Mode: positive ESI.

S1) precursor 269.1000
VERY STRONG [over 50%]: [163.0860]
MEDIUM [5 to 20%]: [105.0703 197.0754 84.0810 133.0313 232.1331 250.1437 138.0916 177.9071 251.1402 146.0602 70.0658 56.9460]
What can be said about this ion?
Fragments with one fitting formula: 138.0916 C8H12NO+, 105.0703 C8H9+, 84.0810 C5H10N+. tR 64 s.

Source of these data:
Organism or sample type: Mus musculus
MS platform: Q Exactive
Treatment: BBS (control)
Strain: C57BL/6N
Extract: methanol-water (1:1)
Time: surgery
Method: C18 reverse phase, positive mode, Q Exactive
Material: stool
Sleep: ad libitum
Latitude and longitude as deposited: 42.06 N, 87.67 W
Dataset: ONR Primary - Stool
